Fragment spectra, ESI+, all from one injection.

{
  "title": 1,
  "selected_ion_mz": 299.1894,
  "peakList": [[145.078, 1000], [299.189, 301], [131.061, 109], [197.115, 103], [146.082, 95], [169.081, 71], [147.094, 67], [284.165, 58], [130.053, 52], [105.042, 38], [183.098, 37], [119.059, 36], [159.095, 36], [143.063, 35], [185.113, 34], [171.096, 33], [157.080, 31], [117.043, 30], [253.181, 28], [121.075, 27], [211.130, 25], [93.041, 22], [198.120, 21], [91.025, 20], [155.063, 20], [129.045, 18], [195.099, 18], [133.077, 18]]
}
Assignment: Formula candidates: C16H28ClN2O+, score 0.09. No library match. tR 264 s.

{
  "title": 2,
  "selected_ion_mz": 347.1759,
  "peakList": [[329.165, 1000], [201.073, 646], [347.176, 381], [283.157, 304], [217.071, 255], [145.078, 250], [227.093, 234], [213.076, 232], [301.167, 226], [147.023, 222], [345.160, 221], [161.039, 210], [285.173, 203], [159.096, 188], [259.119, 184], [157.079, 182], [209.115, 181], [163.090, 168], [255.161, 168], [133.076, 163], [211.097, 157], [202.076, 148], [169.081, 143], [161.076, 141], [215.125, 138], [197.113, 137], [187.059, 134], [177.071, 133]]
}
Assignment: Precursor loses H2O to 329.165. No confident formula. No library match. tR 236 s.

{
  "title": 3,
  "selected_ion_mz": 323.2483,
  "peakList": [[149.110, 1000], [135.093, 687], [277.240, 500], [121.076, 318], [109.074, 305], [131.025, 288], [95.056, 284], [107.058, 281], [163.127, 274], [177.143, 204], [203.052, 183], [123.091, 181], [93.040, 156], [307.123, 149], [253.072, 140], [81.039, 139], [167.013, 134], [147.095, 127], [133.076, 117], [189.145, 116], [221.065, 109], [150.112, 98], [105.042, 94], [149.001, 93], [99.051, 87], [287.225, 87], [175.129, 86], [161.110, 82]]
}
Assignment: Small ions: 133.076 C8H9N2+, 123.091 C7H11N2+, 121.076 C7H9N2+. No confident formula. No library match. tR 290 s.

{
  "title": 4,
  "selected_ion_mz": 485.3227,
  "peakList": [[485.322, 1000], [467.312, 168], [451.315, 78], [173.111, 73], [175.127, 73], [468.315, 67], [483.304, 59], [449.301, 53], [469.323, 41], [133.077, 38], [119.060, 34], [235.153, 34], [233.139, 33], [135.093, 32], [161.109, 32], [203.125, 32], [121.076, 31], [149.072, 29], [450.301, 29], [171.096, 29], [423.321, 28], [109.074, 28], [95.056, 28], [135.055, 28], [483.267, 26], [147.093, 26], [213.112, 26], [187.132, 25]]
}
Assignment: Precursor loses H2O to 467.312, 2 H2O to 449.301. Small ions: 133.077 C8H9N2+, 121.076 C7H9N2+, 119.060 C7H7N2+. No confident formula. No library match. tR 281 s.

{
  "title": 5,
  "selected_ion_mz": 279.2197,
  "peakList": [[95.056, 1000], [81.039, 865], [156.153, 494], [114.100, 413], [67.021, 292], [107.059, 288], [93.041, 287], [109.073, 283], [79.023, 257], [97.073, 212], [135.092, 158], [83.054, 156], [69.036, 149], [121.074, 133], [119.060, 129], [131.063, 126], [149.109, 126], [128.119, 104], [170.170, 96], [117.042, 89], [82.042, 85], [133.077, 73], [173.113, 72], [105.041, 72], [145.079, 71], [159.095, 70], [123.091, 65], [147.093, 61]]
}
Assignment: Small ions: 135.092 C8H11N2+, 128.119 C6H14N3+. No confident formula. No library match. tR 303 s.

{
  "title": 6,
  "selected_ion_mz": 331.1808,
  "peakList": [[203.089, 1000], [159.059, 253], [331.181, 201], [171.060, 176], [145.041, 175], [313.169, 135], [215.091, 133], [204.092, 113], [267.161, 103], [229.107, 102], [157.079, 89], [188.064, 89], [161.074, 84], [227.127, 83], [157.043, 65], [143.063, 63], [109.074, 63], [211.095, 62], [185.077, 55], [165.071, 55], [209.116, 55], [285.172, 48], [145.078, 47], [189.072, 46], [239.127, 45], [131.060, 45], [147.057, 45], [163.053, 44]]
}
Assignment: Precursor loses H2O to 313.169. Formula candidates: C14H27N4O3S+, score 0.66. If right, neutral C14H26N4O3S, [M+H]+. Under C14H27N4O3S+: main product ions: 313.169 C14H25N4O2S+, 209.116 C12H17O3+, 163.053 C5H11N2O2S+, 161.074 C6H13N2OS+, 159.059 C6H11N2OS+, 157.079 C7H13N2S+, 157.043 C6H9N2OS+, 131.060 C8H7N2+. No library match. tR 241 s.

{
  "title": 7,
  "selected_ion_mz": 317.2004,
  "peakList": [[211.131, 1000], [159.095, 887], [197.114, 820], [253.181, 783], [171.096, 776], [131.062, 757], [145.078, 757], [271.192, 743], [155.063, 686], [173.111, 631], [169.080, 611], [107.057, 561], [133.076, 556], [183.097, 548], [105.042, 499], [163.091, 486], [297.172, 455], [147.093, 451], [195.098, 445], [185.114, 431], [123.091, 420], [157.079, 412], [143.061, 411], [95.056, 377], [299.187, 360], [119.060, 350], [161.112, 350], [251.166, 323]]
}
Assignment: Small ions: 133.076 C8H9N2+. No confident formula. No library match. tR 236 s.

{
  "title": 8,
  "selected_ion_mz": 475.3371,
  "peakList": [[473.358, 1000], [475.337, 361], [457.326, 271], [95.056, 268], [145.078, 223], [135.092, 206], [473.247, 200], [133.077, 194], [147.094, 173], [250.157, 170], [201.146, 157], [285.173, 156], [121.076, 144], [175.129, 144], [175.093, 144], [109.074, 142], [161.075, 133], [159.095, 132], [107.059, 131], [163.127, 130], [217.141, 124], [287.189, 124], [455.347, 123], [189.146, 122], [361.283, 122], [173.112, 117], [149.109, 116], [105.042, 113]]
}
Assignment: Precursor loses H2O to 457.326. Small ions: 135.092 C8H11N2+, 121.076 C7H9N2+. No confident formula. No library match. tR 250 s.

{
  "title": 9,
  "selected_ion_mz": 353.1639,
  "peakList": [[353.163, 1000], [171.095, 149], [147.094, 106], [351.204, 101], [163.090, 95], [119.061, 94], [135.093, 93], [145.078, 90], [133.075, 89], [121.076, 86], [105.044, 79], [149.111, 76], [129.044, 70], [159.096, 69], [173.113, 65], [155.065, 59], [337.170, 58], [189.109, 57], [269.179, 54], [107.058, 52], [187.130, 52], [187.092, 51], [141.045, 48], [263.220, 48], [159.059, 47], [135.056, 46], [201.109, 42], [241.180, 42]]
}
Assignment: Small ions: 121.076 C7H9N2+, 119.061 C7H7N2+. No confident formula. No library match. tR 238 s.

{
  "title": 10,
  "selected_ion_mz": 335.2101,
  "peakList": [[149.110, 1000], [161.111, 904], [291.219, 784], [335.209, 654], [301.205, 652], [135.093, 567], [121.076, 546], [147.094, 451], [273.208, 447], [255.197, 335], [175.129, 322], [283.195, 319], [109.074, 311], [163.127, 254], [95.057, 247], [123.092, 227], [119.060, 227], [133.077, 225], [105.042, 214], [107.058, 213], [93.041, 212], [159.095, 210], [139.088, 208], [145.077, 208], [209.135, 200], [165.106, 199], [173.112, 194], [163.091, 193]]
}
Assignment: Precursor loses CO2 to 291.219. Small ions: 123.092 C7H11N2+, 121.076 C7H9N2+, 119.060 C7H7N2+. No confident formula. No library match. tR 279 s.

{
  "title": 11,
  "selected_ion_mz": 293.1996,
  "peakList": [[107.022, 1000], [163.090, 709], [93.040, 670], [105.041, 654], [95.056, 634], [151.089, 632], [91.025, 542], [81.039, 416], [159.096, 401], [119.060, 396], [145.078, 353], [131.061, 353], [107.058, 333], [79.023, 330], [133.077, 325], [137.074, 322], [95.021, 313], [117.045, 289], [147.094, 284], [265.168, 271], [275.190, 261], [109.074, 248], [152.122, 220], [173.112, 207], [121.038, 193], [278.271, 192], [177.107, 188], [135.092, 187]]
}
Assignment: Precursor loses C2H4 to 265.168. Small ions: 135.092 C8H11N2+, 119.060 C7H7N2+, 117.045 C7H5N2+. No confident formula. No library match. tR 265 s.

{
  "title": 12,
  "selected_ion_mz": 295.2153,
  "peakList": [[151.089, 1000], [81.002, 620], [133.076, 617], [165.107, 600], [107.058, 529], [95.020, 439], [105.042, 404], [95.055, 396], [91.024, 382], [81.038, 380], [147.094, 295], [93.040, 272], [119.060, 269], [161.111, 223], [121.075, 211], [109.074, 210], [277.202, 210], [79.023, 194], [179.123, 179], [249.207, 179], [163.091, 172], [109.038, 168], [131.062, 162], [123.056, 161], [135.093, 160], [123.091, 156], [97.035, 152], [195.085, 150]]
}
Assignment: Small ions: 133.076 C8H9N2+, 123.091 C7H11N2+, 119.060 C7H7N2+. No confident formula. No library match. tR 313 s.

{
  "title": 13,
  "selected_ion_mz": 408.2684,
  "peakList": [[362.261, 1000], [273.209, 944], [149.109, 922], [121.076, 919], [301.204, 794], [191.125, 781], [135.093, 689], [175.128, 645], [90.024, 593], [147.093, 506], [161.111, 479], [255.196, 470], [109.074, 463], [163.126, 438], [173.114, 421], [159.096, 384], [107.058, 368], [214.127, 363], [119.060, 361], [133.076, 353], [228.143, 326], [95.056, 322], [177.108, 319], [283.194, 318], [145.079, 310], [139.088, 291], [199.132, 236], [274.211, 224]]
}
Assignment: Small ions: 133.076 C8H9N2+, 121.076 C7H9N2+. No confident formula. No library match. tR 259 s.

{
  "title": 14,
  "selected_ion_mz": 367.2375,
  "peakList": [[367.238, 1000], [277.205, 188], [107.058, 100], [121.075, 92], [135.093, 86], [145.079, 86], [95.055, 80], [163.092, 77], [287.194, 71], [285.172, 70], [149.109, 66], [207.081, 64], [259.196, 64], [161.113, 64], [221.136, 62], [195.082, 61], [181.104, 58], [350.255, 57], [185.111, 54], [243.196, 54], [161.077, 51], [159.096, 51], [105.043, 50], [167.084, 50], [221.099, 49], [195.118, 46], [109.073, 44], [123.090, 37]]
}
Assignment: No confident formula. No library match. tR 252 s.

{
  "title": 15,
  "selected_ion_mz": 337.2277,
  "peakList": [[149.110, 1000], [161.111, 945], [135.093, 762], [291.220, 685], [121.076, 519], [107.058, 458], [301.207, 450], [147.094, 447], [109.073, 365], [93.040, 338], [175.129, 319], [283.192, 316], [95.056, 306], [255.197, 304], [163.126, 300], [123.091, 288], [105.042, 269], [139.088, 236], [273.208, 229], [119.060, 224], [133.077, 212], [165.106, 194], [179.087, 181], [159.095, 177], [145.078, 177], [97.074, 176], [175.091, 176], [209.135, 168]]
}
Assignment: Precursor loses 2 H2O to 301.207. Small ions: 123.091 C7H11N2+, 121.076 C7H9N2+. No confident formula. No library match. tR 282 s.

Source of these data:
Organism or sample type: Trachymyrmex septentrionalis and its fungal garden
Instrument: impact HD
Extract: dichloromethane:methanol 2:1
Material: fungus garden
Latitude and longitude as deposited: 39.73 N, 74.69 W
Study: Trachymyrmex septentrionalis fungus gardens - NJ2017-NC2019
